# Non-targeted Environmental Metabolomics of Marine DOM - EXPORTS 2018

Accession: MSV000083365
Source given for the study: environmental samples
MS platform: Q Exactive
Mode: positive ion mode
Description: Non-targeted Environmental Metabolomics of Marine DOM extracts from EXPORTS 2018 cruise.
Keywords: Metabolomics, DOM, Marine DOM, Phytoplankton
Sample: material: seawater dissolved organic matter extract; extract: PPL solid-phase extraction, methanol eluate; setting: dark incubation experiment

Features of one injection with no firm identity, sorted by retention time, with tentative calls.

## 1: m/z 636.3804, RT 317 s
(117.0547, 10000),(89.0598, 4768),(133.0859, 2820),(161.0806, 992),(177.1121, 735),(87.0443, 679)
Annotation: [M+NH4]+ of C27H54O15, probably COC(=O)COCCOCCOCCOCCOCCOCCOCCOCCOCCOCCOCCOCCO. Likely class: Carboxylic acids and derivatives.
Assigned peaks: m/z 177.1121 C8H17O4+ (piece *CCOCCOCCOCCO); m/z 161.0806 C7H13O4+; m/z 133.0859 C6H13O3+ (piece *CCOCCOCCO); m/z 117.0547 C5H9O3+; m/z 89.0598 C4H9O2+ (piece *CCOCCO); m/z 87.0443 C4H7O2+
Structure candidates for C27H54O15 [M+NH4]+, most likely first: 74% COC(=O)COCCOCCOCCOCCOCCOCCOCCOCCOCCOCCOCCOCCO; 6% O=C(O)CCOCCOCCOCCOCCOCCOCCOCCOCCOCCOCCOCCOCCO; 20% not listed

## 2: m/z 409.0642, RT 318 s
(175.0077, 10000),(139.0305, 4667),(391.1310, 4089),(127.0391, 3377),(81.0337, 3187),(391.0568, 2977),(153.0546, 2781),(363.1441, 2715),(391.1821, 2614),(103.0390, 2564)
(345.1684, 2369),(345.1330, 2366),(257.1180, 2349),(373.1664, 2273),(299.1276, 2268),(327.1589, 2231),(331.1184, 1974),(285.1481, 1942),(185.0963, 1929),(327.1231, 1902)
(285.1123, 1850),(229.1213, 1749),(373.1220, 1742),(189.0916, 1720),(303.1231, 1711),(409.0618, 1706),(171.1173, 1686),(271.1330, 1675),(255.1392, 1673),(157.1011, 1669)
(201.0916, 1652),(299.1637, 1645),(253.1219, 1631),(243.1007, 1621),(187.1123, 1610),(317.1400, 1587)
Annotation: Fragments with one fitting formula: 171.1173 C13H15+, 157.1011 C12H13+, 153.0546 C8H9O3+, 127.0391 C6H7O3+, 103.0390 C4H7O3+, 81.0337 C5H5O+.

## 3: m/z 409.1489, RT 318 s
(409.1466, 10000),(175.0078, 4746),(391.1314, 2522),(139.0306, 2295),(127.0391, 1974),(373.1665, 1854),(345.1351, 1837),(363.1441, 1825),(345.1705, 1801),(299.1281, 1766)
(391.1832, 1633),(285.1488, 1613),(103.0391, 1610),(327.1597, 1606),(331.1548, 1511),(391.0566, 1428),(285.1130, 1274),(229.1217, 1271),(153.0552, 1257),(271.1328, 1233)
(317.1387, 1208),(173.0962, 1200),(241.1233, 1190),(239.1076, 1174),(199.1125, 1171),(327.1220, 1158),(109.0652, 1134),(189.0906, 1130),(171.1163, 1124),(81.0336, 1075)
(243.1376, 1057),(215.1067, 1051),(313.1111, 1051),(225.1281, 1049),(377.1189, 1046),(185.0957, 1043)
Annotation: Mass differences fit CH2O2 to 363.1441. Fragments with one fitting formula: 127.0391 C6H7O3+, 109.0652 C7H9O+, 103.0391 C4H7O3+, 81.0336 C5H5O+.

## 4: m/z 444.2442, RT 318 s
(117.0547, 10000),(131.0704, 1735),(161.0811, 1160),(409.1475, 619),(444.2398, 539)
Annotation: [M+NH4]+ of C18H34O11; a weak lead is COC(=O)COCCOCCOCCOCCOCCOCCOCC(=O)OC or something close to it. Likely class: Carboxylic acids and derivatives.
Assigned peaks: m/z 444.2398 C18H38NO11+ precursor; m/z 161.0811 C7H13O4+; m/z 131.0704 C6H11O3+; m/z 117.0547 C5H9O3+
Structure candidates for C18H34O11 [M+NH4]+, most likely first: 34% COC(=O)COCCOCCOCCOCCOCCOCCOCC(=O)OC; 4% O=C(O)CCOCCOCCOCCOCCOCCOCCOCCC(=O)O; 62% not listed

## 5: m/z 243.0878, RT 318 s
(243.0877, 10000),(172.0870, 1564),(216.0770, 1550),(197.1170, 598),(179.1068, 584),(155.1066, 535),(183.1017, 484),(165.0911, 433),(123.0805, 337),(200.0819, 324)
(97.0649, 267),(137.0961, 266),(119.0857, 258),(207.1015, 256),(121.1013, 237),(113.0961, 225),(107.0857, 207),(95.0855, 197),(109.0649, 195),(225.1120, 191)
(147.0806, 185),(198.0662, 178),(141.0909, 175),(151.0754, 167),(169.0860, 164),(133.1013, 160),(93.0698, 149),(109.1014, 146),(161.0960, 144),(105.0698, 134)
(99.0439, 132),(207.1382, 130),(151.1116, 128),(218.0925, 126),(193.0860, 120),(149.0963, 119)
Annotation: Likely lumichrome, Cc1cc2nc3[nH]c(=O)[nH]c(=O)c3nc2cc1C or a close isomer (C12H10N4O2, [M+H]+).

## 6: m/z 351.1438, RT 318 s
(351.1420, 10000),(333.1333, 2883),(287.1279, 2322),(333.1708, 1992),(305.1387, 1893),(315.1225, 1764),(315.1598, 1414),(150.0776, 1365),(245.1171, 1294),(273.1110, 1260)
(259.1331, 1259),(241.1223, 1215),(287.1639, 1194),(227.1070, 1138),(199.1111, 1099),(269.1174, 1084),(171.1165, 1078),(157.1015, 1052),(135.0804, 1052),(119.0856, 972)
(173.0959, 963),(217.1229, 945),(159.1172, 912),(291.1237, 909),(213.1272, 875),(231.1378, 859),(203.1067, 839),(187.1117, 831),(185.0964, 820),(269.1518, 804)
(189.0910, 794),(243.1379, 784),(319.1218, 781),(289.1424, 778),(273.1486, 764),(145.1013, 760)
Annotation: C18H23O7+; most likely C18H22O7 as [M+H]+. No structure assigned.
Assigned peaks: m/z 351.1420 C18H23O7+ precursor; m/z 333.1333 C18H21O6+ (loss of H2O); m/z 315.1225 C18H19O5+ (loss of 2 H2O); m/z 305.1387 C17H21O5+ (loss of CH2O2); m/z 291.1237 C16H19O5+ (loss of C2H4O2); m/z 287.1279 C17H19O4+ (loss of CH2O2 + H2O); m/z 273.1486 C17H21O3+ (loss of CH2O4); m/z 269.1174 C17H17O3+ (loss of CH6O4); m/z 259.1331 C16H19O3+ (loss of C2H4O4); m/z 245.1171 C15H17O3+; m/z 243.1379 C16H19O2+; m/z 241.1223 C16H17O2+; m/z 231.1378 C15H19O2+; m/z 227.1070 C15H15O2+; m/z 217.1229 C14H17O2+; m/z 213.1272 C15H17O+; m/z 203.1067 C13H15O2+; m/z 199.1111 C14H15O+; m/z 189.0910 C12H13O2+; m/z 187.1117 C13H15O+; m/z 185.0964 C13H13O+; m/z 173.0959 C12H13O+; m/z 171.1165 C13H15+; m/z 159.1172 C12H15+; m/z 157.1015 C12H13+; m/z 145.1013 C11H13+; m/z 135.0804 C9H11O+; m/z 119.0856 C9H11+

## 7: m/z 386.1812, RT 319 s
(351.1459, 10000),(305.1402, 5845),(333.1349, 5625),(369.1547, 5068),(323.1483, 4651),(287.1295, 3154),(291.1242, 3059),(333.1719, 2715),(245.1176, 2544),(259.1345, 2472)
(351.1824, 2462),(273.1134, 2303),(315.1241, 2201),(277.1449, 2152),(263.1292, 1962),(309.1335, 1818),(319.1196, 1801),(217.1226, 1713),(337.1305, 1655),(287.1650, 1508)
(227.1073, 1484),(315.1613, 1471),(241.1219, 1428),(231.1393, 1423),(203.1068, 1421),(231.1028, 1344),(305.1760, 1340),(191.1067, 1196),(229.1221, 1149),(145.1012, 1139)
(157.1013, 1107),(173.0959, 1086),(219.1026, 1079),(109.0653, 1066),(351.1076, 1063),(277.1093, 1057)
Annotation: C18H28NO8+; most likely C18H24O8 as [M+NH4]+. No structure assigned.

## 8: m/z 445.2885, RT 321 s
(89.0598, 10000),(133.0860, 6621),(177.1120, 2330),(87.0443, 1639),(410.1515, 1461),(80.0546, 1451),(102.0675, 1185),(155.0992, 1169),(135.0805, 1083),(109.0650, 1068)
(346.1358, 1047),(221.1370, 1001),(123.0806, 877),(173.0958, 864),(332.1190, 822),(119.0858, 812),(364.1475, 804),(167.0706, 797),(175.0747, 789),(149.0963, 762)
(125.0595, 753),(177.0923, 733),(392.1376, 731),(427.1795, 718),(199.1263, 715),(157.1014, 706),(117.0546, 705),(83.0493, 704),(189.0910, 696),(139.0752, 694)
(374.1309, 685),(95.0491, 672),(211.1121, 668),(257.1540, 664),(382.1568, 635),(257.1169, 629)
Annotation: Fragments with one fitting formula: 173.0958 C12H13O+, 167.0706 C9H11O3+, 157.1014 C12H13+, 149.0963 C10H13O+, 135.0805 C9H11O+, 133.0860 C6H13O3+, 125.0595 C7H9O2+, 119.0858 C9H11+, 117.0546 C5H9O3+, 109.0650 C7H9O+, 95.0491 C6H7O+, 89.0598 C4H9O2+, 87.0443 C4H7O2+, 83.0493 C5H7O+. Possible markers: 133.0860 (polyethylene glycol unit), 89.0598 (polyethylene glycol unit).

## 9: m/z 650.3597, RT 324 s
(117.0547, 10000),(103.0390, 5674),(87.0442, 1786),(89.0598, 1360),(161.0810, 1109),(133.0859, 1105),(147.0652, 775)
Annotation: [M+NH4]+ of C27H52O16, probably COC(=O)COCCOCCOCCOCCOCCOCCOCCOCCOCCOCCOCCOCC(=O)O. Likely class: Carboxylic acids and derivatives.
Assigned peaks: m/z 161.0810 C7H13O4+ (piece *CCOCCOCC(=O)OC); m/z 147.0652 C6H11O4+; m/z 133.0859 C6H13O3+; m/z 117.0547 C5H9O3+ (piece *CCOCC(=O)OC); m/z 103.0390 C4H7O3+; m/z 89.0598 C4H9O2+; m/z 87.0442 C4H7O2+
Structure candidates for C27H52O16 [M+NH4]+, most likely first: 71% COC(=O)COCCOCCOCCOCCOCCOCCOCCOCCOCCOCCOCCOCC(=O)O; 29% not listed

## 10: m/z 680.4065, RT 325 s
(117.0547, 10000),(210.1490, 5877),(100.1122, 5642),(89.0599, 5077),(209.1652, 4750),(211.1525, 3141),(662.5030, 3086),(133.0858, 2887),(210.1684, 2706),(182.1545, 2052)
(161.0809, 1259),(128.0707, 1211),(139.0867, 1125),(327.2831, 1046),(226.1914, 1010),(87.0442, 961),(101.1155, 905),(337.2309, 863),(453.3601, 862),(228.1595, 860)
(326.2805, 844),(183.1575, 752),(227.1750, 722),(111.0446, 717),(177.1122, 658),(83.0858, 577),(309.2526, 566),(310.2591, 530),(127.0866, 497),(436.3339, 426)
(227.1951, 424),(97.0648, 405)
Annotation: Ion formula probably C29H62NO16+.
Assigned peaks: m/z 228.1595 C12H22NO3+; m/z 210.1490 C12H20NO2+; m/z 182.1545 C11H20NO+; m/z 177.1122 C8H17O4+; m/z 161.0809 C7H13O4+; m/z 133.0858 C6H13O3+; m/z 117.0547 C5H9O3+; m/z 111.0446 C6H7O2+; m/z 97.0648 C6H9O+; m/z 89.0599 C4H9O2+; m/z 87.0442 C4H7O2+; m/z 83.0858 C6H11+

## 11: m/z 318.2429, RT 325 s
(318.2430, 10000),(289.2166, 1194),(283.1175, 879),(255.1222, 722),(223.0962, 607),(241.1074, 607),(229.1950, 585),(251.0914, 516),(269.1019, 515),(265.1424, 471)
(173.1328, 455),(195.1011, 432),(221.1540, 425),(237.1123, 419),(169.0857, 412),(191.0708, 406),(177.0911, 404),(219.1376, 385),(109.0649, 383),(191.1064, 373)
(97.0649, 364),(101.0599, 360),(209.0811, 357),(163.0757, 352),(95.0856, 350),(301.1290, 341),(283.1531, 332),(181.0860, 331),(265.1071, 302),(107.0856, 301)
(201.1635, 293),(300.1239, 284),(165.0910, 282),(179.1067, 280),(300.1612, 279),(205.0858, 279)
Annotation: Ion formula probably C20H32NO2+.

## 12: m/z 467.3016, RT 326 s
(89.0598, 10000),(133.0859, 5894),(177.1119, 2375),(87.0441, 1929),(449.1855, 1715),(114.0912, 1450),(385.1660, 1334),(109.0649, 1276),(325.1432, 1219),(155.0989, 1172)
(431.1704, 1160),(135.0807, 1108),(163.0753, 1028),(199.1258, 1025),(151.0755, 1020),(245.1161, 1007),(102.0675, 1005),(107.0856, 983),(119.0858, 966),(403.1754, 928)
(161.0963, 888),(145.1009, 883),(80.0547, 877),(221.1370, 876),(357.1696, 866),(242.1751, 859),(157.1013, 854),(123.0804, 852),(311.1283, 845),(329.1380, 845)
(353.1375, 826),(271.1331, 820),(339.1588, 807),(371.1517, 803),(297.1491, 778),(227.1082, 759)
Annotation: Fragments with one fitting formula: 157.1013 C12H13+, 151.0755 C9H11O2+, 145.1009 C11H13+, 135.0807 C9H11O+, 133.0859 C6H13O3+, 119.0858 C9H11+, 114.0912 C6H12NO+, 109.0649 C7H9O+, 107.0856 C8H11+, 89.0598 C4H9O2+, 87.0441 C4H7O2+. Possible markers: 133.0859 (polyethylene glycol unit), 89.0598 (polyethylene glycol unit).

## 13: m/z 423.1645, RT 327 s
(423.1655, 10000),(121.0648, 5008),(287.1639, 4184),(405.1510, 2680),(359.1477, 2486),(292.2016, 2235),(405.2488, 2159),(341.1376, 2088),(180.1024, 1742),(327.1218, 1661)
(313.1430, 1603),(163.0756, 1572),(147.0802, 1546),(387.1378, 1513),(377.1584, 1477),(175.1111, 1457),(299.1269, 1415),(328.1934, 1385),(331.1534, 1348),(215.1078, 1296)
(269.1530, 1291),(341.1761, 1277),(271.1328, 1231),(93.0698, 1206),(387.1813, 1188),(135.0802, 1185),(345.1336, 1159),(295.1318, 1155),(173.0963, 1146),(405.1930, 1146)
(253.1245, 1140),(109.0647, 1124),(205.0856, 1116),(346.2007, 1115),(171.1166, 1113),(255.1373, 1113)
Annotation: Ion formula probably C21H27O9+.
Assigned peaks: m/z 423.1655 C21H27O9+ precursor; m/z 345.1336 C19H21O6+ (loss of C2H6O3); m/z 341.1376 C20H21O5+ (loss of CH6O4); m/z 331.1534 C19H23O5+ (loss of C2H4O4); m/z 313.1430 C19H21O4+; m/z 287.1639 C18H23O3+; m/z 271.1328 C17H19O3+; m/z 269.1530 C18H21O2+; m/z 255.1373 C17H19O2+; m/z 215.1078 C14H15O2+; m/z 205.0856 C12H13O3+; m/z 175.1111 C12H15O+; m/z 173.0963 C12H13O+; m/z 171.1166 C13H15+; m/z 163.0756 C10H11O2+; m/z 147.0802 C10H11O+; m/z 135.0802 C9H11O+; m/z 121.0648 C8H9O+; m/z 109.0647 C7H9O+; m/z 93.0698 C7H9+

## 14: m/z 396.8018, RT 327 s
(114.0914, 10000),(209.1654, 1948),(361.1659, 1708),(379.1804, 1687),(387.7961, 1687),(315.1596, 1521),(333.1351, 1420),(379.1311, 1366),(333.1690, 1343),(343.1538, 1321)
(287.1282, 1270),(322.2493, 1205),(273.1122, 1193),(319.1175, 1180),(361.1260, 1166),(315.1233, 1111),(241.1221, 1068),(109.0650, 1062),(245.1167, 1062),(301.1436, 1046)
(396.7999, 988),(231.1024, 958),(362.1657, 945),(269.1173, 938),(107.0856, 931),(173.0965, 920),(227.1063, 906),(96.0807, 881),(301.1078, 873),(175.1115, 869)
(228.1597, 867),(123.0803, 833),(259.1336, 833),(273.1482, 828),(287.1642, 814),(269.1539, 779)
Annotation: Fragments with one fitting formula: 114.0914 C6H12NO+, 109.0650 C7H9O+, 107.0856 C8H11+, 96.0807 C6H10N+.

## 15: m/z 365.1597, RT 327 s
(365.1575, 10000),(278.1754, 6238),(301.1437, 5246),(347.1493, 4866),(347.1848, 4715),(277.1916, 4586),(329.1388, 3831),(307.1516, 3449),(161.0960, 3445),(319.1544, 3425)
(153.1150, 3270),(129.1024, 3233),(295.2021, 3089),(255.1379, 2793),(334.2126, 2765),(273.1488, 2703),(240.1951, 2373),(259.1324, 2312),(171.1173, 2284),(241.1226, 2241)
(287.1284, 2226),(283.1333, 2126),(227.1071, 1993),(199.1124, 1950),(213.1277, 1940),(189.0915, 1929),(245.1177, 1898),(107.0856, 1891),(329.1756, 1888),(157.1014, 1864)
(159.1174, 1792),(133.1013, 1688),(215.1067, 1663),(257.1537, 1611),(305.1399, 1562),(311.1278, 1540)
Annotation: Mass differences fit H2O to 347.1493, 2 H2O to 329.1388, CH2O2 to 319.1544, CH2O2 + H2O to 301.1437. Fragments with one fitting formula: 171.1173 C13H15+, 159.1174 C12H15+, 157.1014 C12H13+, 133.1013 C10H13+, 129.1024 C6H13N2O+, 107.0856 C8H11+.

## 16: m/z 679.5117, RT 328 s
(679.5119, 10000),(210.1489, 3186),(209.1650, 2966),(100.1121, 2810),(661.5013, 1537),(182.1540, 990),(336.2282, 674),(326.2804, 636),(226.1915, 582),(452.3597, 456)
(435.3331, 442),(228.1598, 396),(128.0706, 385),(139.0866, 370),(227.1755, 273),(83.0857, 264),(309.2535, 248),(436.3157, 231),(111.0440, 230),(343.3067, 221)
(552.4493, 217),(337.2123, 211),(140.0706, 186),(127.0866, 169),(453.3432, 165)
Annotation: [M+H]+ of C36H66N6O6; a weak lead is O=C1CCCCC(=O)NCCCCCCNC(=O)CCCCC(=O)NCCCCCCNC(=O)CCCCC(=O)NCCCCCCN1 or something close to it. Likely class: Lactams.
Assigned peaks: m/z 679.5119 C36H67N6O6+ precursor; m/z 661.5013 C36H65N6O5+ (loss of H2O); m/z 552.4493 C30H58N5O4+; m/z 453.3432 C24H45N4O4+; m/z 452.3597 C24H46N5O3+; m/z 435.3331 C24H43N4O3+; m/z 343.3067 C18H39N4O2+; m/z 337.2123 C18H29N2O4+; m/z 336.2282 C18H30N3O3+; m/z 326.2804 C18H36N3O2+; m/z 309.2535 C18H33N2O2+; m/z 228.1598 C12H22NO3+; m/z 227.1755 C12H23N2O2+; m/z 226.1915 C12H24N3O+; m/z 210.1489 C12H20NO2+; m/z 209.1650 C12H21N2O+; m/z 182.1540 C11H20NO+; m/z 140.0706 C7H10NO2+; m/z 139.0866 C7H11N2O+; m/z 128.0706 C6H10NO2+; m/z 127.0866 C6H11N2O+; m/z 111.0440 C6H7O2+; m/z 100.1121 C6H14N+; m/z 83.0857 C6H11+
Structure candidates for C36H66N6O6 [M+H]+, most likely first: 35% O=C1CCCCC(=O)NCCCCCCNC(=O)CCCCC(=O)NCCCCCCNC(=O)CCCCC(=O)NCCCCCCN1; 65% not listed
